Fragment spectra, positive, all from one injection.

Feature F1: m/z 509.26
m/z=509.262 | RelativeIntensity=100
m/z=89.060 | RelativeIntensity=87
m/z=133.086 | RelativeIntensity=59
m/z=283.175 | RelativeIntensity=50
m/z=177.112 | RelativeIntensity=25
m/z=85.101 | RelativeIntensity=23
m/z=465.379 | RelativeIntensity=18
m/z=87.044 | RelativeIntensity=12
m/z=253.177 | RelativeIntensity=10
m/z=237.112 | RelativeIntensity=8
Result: By mass alone: 89.060 C4H9O2+, 87.044 C4H7O2+, 85.101 C6H13+. Often a marker: 89.060 (polyethylene glycol unit); isomers are possible. No confident formula. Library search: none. Retention time: 11.2 min.

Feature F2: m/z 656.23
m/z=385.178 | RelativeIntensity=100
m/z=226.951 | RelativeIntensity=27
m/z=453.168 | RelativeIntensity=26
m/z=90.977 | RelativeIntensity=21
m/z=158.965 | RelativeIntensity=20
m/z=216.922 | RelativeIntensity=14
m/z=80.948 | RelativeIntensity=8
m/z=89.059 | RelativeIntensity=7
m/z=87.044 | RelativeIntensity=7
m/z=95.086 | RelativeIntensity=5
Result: By mass alone: 95.086 C7H11+, 89.059 C4H9O2+, 87.044 C4H7O2+. No confident formula. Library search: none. Retention time: 11.5 min.

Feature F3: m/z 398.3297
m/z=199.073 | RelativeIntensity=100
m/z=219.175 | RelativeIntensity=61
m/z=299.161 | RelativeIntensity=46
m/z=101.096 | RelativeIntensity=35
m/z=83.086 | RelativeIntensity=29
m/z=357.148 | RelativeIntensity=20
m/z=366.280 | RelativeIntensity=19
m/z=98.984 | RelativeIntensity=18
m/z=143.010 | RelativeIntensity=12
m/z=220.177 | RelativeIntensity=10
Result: By mass alone: 83.086 C6H11+. No confident formula. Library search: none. Retention time: 11.3 min.

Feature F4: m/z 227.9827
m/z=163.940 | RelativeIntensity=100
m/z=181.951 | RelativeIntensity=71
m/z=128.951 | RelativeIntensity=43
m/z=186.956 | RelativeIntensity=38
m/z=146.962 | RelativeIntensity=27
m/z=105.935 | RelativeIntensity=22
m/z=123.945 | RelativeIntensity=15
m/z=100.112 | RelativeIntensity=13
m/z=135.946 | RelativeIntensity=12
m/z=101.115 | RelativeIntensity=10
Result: Reads as inorganic or metal-containing ion. Confidence 0.80. Retention time: 13.6 min.

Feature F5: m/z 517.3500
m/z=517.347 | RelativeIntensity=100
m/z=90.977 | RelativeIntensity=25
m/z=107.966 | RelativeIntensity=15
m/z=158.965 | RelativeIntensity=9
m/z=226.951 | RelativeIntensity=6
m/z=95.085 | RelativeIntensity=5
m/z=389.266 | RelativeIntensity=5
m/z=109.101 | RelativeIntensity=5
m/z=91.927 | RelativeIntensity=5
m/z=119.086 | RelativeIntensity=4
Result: By mass alone: 119.086 C9H11+, 109.101 C8H13+, 95.085 C7H11+. No confident formula. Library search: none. Retention time: 11.7 min.

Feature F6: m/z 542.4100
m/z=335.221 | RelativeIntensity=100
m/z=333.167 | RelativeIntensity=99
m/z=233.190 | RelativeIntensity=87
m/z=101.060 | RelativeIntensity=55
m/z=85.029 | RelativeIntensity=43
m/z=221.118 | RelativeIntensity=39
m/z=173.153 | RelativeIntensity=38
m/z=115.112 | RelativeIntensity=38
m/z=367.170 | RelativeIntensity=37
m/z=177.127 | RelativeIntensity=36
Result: By mass alone: 85.029 C4H5O2+. No confident formula. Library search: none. Retention time: 11.2 min.

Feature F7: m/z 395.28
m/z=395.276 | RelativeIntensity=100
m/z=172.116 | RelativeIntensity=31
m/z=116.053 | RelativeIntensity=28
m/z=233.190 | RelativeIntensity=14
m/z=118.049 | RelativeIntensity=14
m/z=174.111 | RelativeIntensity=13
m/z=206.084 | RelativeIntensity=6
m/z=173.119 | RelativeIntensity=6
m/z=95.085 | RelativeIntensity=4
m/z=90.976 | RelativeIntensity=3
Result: By mass alone: 118.049 C4H8NO3+, 95.085 C7H11+. No confident formula. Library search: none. Retention time: 11.3 min.

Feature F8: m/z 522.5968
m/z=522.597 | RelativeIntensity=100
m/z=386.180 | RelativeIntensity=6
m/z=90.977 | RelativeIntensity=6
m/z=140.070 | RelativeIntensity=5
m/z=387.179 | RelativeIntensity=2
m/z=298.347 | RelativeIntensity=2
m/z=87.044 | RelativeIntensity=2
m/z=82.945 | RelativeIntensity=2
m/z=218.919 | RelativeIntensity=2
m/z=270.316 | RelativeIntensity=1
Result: By mass alone: 87.044 C4H7O2+. No confident formula. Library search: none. Retention time: 12.1 min.

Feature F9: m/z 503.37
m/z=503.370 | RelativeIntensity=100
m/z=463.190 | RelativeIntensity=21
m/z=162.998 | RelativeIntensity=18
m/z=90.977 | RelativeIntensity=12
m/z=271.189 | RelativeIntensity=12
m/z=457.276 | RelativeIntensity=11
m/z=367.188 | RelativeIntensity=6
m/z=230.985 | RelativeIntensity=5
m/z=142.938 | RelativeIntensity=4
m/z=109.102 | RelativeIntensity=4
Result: By mass alone: 109.102 C8H13+. No confident formula. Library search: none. Retention time: 12.0 min.

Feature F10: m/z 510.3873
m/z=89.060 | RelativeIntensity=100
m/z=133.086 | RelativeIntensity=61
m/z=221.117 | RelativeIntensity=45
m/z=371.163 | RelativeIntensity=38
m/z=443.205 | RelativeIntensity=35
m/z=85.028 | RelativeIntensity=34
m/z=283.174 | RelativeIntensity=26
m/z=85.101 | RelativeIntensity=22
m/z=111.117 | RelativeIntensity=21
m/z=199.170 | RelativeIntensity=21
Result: By mass alone: 111.117 C8H15+, 89.060 C4H9O2+, 85.101 C6H13+, 85.028 C4H5O2+. Often a marker: 89.060 (polyethylene glycol unit); isomers are possible. No confident formula. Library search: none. Retention time: 11.3 min.

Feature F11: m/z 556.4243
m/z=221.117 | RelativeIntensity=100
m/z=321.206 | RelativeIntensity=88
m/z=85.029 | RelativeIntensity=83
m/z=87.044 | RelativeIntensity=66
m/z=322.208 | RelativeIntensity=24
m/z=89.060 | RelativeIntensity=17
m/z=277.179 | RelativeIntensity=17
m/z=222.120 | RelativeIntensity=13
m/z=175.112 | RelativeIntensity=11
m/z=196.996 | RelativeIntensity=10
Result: By mass alone: 89.060 C4H9O2+, 87.044 C4H7O2+, 85.029 C4H5O2+. Often a marker: 89.060 (polyethylene glycol unit); isomers are possible. No confident formula. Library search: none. Retention time: 11.3 min.

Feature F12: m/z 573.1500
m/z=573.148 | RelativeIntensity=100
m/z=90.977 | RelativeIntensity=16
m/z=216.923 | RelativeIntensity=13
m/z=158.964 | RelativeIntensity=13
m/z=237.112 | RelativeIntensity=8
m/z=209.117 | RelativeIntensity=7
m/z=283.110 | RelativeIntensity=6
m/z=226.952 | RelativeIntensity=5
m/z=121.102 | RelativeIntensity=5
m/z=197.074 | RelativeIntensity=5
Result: By mass alone: 121.102 C9H13+. No confident formula. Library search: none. Retention time: 11.8 min.

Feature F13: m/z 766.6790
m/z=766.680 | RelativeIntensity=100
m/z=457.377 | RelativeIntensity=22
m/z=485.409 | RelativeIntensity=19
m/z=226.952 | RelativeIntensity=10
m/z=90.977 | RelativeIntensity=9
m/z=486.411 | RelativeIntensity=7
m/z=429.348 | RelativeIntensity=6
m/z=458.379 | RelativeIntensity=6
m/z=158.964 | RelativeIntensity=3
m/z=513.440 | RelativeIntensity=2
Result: No confident formula. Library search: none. Retention time: 11.7 min.

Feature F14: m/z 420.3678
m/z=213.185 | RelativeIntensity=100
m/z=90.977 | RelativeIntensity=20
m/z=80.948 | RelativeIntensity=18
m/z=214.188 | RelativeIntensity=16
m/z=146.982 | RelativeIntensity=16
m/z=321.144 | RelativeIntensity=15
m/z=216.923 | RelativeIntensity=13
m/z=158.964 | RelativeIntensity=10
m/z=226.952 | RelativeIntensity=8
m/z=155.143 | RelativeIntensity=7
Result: No confident formula. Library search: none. Retention time: 11.8 min.

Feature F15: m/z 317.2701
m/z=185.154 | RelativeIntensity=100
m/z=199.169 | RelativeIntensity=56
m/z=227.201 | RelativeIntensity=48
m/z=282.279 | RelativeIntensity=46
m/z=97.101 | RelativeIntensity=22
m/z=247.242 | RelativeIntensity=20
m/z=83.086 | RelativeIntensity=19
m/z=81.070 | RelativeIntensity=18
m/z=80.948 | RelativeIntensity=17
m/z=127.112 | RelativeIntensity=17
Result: By mass alone: 97.101 C7H13+, 83.086 C6H11+, 81.070 C6H9+. No confident formula. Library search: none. Retention time: 11.2 min.

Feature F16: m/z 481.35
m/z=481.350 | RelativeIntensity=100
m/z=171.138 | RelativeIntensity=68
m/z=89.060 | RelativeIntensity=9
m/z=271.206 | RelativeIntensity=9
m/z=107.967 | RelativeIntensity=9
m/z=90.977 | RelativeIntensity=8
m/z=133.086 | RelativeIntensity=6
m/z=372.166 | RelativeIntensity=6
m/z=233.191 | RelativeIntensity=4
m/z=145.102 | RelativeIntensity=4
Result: By mass alone: 145.102 C11H13+, 89.060 C4H9O2+. No confident formula. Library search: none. Retention time: 11.7 min.

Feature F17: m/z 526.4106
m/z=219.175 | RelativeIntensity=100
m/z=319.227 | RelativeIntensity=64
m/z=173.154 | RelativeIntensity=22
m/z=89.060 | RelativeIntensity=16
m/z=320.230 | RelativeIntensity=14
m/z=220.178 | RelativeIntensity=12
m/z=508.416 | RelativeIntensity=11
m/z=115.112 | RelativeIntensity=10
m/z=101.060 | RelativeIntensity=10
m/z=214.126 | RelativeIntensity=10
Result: By mass alone: 89.060 C4H9O2+. Often a marker: 89.060 (polyethylene glycol unit); isomers are possible. No confident formula. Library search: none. Retention time: 11.4 min.

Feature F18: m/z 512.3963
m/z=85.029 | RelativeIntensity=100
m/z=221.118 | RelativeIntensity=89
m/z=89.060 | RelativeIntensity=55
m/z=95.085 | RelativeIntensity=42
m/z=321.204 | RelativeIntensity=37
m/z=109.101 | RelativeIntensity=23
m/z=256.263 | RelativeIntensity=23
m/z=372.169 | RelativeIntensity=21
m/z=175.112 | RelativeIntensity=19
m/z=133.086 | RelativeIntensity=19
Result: By mass alone: 109.101 C8H13+, 95.085 C7H11+, 89.060 C4H9O2+, 85.029 C4H5O2+. Often a marker: 89.060 (polyethylene glycol unit); isomers are possible. No confident formula. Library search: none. Retention time: 11.4 min.

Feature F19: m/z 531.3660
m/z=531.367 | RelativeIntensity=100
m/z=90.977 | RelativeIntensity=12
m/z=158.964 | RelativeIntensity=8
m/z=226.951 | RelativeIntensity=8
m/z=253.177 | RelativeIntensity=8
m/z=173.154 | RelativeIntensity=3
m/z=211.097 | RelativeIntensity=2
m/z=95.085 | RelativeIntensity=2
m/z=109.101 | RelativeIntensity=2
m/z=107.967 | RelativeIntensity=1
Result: By mass alone: 109.101 C8H13+, 95.085 C7H11+. No confident formula. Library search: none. Retention time: 11.4 min.

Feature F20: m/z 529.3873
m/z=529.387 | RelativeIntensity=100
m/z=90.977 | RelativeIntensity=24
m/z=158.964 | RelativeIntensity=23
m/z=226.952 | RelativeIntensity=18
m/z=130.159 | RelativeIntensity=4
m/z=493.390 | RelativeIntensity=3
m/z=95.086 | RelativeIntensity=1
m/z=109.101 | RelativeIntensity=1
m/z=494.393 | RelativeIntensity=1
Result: By mass alone: 130.159 C8H20N+, 95.086 C7H11+. No confident formula. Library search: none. Retention time: 12.0 min.

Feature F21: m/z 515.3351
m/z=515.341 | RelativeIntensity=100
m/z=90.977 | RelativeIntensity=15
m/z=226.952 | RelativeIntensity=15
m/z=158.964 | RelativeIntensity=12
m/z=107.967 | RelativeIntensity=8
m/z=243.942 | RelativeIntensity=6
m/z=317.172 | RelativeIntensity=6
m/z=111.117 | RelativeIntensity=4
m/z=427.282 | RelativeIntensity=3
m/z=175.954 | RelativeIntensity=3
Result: By mass alone: 111.117 C8H15+. No confident formula. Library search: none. Retention time: 11.3 min.

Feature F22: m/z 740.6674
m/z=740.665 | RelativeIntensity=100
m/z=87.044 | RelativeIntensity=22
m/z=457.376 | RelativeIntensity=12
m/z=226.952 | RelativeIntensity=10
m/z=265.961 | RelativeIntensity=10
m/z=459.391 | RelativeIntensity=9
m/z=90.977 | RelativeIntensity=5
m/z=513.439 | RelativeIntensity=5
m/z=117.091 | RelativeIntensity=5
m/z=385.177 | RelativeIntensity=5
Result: By mass alone: 87.044 C4H7O2+. No confident formula. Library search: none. Retention time: 11.6 min.

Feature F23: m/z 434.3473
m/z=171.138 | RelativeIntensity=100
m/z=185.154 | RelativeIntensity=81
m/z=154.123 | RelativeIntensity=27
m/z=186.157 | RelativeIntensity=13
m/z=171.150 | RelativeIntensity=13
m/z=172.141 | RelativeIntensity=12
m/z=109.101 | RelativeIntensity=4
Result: No confident formula. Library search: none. Retention time: 11.3 min.

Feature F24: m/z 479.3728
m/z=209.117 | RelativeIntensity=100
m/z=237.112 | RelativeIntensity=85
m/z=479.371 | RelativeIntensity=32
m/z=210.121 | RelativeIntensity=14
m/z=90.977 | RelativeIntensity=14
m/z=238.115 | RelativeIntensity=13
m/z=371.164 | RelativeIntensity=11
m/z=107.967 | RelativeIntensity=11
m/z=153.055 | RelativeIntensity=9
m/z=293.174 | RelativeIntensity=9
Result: No confident formula. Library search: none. Retention time: 12.2 min.

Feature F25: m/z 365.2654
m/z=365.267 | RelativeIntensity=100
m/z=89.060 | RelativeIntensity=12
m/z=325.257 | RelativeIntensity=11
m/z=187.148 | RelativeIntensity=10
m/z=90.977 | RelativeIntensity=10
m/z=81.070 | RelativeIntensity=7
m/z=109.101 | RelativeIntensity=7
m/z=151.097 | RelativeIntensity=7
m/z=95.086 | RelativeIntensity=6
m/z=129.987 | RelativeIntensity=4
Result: By mass alone: 109.101 C8H13+, 95.086 C7H11+, 89.060 C4H9O2+, 81.070 C6H9+. Often a marker: 89.060 (polyethylene glycol unit); isomers are possible. No confident formula. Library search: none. Retention time: 11.3 min.

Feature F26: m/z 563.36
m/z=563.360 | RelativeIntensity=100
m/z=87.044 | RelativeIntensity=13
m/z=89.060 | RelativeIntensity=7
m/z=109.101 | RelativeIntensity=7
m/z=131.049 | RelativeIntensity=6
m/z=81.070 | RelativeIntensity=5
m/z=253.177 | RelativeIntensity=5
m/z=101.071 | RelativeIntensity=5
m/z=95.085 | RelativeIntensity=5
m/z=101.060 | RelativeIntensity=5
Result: By mass alone: 109.101 C8H13+, 101.071 C4H9N2O+, 95.085 C7H11+, 89.060 C4H9O2+, 87.044 C4H7O2+, 81.070 C6H9+. Often a marker: 89.060 (polyethylene glycol unit); isomers are possible. No confident formula. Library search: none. Retention time: 11.1 min.

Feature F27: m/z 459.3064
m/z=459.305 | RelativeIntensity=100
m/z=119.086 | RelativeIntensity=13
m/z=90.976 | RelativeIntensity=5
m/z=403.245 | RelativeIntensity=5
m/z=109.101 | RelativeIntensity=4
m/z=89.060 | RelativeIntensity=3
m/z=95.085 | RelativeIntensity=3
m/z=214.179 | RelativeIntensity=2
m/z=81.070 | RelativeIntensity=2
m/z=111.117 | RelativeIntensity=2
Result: By mass alone: 119.086 C9H11+, 111.117 C8H15+, 109.101 C8H13+, 95.085 C7H11+, 89.060 C4H9O2+, 81.070 C6H9+. Often a marker: 89.060 (polyethylene glycol unit); isomers are possible. No confident formula. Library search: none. Retention time: 11.5 min.

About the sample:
Source given for the study: environmental samples
MS platform: Q Exactive
Preparation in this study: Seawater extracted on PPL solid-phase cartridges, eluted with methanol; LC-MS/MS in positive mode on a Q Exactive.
Method: positive mode
Material: seawater dissolved organic matter
Extract: PPL solid-phase extraction
Project: Marine DOM Hawaii K-Bay Survey
Tags: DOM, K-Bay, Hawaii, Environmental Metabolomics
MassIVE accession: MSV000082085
